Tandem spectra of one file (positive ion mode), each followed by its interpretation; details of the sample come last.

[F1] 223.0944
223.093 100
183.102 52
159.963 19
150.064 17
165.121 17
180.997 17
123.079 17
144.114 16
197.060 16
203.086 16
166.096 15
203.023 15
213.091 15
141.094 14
Best ion formula, uncertain: C10H16NaO4+. RT = 81 s

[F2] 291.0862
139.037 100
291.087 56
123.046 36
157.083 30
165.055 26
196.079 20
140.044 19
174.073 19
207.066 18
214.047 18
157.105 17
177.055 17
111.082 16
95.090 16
Ion formula C15H15O6+; adduct and structure open. Some main peaks are unassigned, so the spectrum may be mixed. RT = 92 s

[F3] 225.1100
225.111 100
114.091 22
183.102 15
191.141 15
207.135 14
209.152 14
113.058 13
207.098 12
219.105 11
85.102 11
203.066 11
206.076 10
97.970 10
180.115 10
Best ion formula, uncertain: C10H18NaO4+. A better scan would help confirm this. RT = 94 s

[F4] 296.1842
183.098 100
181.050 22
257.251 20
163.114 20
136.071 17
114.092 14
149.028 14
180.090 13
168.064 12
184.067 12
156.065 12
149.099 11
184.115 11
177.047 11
Low-mass fragments fit 114.092 C6H12NO+. RT = 85 s

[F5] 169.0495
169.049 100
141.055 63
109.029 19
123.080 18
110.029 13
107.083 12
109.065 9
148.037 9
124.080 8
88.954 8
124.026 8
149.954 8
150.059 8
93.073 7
Best ion formula, uncertain: C8H9O4+. RT = 97 s

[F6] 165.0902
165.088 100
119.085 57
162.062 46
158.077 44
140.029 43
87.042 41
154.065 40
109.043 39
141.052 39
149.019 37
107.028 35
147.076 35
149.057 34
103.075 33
Losses from the precursor: CH2O2 to 119.085, C6H6 to 87.042. Low-mass fragments fit 119.085 C9H11+. RT = 79 s

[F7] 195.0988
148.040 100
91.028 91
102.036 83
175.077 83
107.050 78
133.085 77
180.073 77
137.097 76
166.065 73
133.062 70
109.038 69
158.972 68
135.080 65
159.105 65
Unassigned. RT = 92 s

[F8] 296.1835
183.099 100 C8H16NaO3+
184.098 29 C9H14NO3+
217.098 18
257.246 16
249.037 13
127.055 13 C10H7+
163.041 12
278.145 11
149.021 10
186.068 10
253.050 10
164.889 9
239.236 9
197.155 9 C12H21O2+
Best ion formula, uncertain: C14H27NNaO4+. RT = 98 s

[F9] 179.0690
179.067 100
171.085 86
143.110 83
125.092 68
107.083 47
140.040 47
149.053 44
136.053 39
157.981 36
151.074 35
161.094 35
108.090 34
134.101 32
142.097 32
Losses from the precursor: CO to 151.074. RT = 90 s

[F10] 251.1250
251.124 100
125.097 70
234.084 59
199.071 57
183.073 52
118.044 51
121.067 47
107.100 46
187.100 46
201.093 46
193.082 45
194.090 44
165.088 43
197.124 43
Best ion formula, uncertain: C12H20NaO4+. A better scan would help confirm this. Some main peaks are unassigned, so the spectrum may be mixed. RT = 81 s

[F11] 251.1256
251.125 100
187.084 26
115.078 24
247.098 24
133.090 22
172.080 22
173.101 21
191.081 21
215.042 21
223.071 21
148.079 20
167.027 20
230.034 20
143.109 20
Best ion formula, uncertain: C12H20NaO4+. A better scan would help confirm this. Some main peaks are unassigned, so the spectrum may be mixed. RT = 79 s

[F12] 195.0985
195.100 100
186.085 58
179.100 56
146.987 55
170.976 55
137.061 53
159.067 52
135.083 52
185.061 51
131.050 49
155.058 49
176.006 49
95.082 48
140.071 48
Best ion formula, uncertain: C9H16NaO3+. Another ion of the same compound would help confirm this. Some main peaks are unassigned, so the spectrum may be mixed. RT = 98 s

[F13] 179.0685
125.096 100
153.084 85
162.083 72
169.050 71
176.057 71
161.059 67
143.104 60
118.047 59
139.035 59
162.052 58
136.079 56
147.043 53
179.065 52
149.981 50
Losses from the precursor: CH4O to 147.043. RT = 92 s

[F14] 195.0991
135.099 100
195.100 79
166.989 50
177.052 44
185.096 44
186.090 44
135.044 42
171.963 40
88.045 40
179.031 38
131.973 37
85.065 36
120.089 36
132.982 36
Ion formula C9H16NaO3+; adduct and structure open. Another ion of the same compound would help confirm this. Some main peaks are unassigned, so the spectrum may be mixed. RT = 84 s

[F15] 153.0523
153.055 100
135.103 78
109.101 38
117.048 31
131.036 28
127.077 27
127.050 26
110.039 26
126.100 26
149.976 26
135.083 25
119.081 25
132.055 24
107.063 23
Unknown. RT = 79 s

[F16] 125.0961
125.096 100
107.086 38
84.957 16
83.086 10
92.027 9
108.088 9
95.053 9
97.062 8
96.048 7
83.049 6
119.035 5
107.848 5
Ion formula C8H13O+; adduct and structure open. A better scan would help confirm this. RT = 97 s

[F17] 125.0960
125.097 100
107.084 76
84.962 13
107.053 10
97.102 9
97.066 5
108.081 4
Ion formula C8H13O+; adduct and structure open. A better scan would help confirm this. RT = 98 s

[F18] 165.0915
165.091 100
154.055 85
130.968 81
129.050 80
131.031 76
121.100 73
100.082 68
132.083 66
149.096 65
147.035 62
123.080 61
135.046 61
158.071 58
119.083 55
Best ion formula, uncertain: C10H13O2+. Some main peaks are unassigned, so the spectrum may be mixed. RT = 88 s

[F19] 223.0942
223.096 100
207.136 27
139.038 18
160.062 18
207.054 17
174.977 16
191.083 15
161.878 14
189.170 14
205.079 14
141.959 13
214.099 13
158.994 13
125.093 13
Best ion formula, uncertain: C10H16NaO4+. A better scan would help confirm this. Some main peaks are unassigned, so the spectrum may be mixed. RT = 92 s

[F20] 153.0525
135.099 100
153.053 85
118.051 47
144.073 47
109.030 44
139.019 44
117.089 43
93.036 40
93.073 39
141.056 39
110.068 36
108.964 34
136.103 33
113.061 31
Best ion formula, uncertain: C6H10NaO3+. A better scan would help confirm this. Some main peaks are unassigned, so the spectrum may be mixed. RT = 76 s

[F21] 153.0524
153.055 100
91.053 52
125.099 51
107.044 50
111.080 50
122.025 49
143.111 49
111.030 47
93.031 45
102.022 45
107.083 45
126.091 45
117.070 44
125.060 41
Losses from the precursor: C2H4O2 to 93.031. RT = 81 s

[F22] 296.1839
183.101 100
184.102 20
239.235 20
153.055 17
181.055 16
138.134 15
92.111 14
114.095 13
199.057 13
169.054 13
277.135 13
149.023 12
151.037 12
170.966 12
Not annotated. RT = 86 s

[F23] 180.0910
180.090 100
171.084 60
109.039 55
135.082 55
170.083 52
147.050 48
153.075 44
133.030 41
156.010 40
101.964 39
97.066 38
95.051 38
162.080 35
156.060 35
Losses from the precursor: H2O to 162.080. Low-mass fragments fit 109.039 C5H5N2O+. RT = 95 s

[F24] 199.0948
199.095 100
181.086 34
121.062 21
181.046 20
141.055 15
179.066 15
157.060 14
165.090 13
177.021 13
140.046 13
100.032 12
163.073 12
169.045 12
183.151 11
Ion formula C8H16NaO4+; adduct and structure open. Another ion of the same compound would help confirm this. RT = 82 s

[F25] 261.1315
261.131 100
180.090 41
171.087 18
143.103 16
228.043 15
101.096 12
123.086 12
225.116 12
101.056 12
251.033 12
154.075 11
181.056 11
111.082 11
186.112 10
Low-mass fragments fit 171.087 C6H11N4O2+, 101.096 C6H13O+. RT = 89 s

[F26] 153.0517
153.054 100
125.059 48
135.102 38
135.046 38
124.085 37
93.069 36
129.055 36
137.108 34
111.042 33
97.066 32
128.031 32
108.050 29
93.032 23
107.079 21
Low-mass fragments fit 97.066 C6H9O+. RT = 88 s

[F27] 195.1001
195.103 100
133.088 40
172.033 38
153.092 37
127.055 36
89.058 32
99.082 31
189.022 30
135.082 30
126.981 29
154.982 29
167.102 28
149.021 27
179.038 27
No annotation. RT = 91 s

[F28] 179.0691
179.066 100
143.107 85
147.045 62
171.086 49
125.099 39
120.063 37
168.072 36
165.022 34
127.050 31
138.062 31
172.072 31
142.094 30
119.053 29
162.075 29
No annotation. RT = 88 s

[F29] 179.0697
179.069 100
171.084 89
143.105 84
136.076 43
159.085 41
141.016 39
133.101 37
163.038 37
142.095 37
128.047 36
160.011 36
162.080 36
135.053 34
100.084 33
Best ion formula, uncertain: C10H11O3+. A better scan would help confirm this. Some main peaks are unassigned, so the spectrum may be mixed. RT = 93 s

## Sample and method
Listed for the study as a whole: Homo sapiens, environmental samples
MS platform: maXis
Preparation in this study: Swab samples extracted and analysed by LC-MS/MS on a maXis QTOF instrument; samples run in 96-well plates.
Run details: material: house wall surface
Study: Amazon skin and environmental samples
